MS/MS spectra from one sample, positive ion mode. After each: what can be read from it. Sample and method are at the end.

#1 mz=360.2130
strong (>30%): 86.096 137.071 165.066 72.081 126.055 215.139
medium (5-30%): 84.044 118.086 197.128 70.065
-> Likely formula C16H29N3O6 ([M+H]+, ion C16H30N3O6+). Confidence 0.78. Retention time: 179 s.
Annotated peaks: 70.065: C4H8N+; 72.081: C4H10N+; 84.044: C4H6NO+; 86.096: C5H12N+; 118.086: C5H12NO2+; 126.055: C6H8NO2+; 137.071: C7H9N2O+; 165.066: C8H9N2O2+; 197.128: C10H17N2O2+; 215.139: C10H19N2O3+
Candidates for C16H29N3O6 [M+H]+, with the chance of each: 0.14 Ile-Glu-Val, CCC(C)C(N)C(=O)NC(CCC(=O)O)C(=O)NC(C(=O)O)C(C)C; 0.13 Glu-Ile-Val, CCC(C)C(NC(=O)C(N)CCC(=O)O)C(=O)NC(C(=O)O)C(C)C; 0.11 Leu-Glu-Val, CC(C)CC(N)C(=O)NC(CCC(=O)O)C(=O)NC(C(=O)O)C(C)C; 0.62 none of these

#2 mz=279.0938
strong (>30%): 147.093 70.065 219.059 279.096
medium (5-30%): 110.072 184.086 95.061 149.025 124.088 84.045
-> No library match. Formula: undetermined. Fragments with one fitting formula: 95.061 C5H7N2+, 84.045 C4H6NO+, 70.065 C4H8N+. Often a marker: 70.065 (proline immonium); isomers are possible. Retention time: 179 s.

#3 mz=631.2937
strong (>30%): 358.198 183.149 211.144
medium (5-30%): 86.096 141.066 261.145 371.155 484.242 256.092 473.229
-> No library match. Formula: undetermined. Fragments with one fitting formula: 141.066 C6H9N2O2+, 86.096 C5H12N+. Often a marker: 86.096 (leucine or isoleucine immonium); isomers are possible. Retention time: 180 s.

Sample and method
Organism or sample type: Amycolatopsis japonicum
Instrument: Orbitrap ID-X
Preparation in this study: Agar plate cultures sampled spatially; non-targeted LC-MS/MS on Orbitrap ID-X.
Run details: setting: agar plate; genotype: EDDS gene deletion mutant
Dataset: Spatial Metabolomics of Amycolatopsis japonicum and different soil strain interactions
Keywords: Amycolatopsis japonicum, Soil bacteria, Metabolic interaction
Accession: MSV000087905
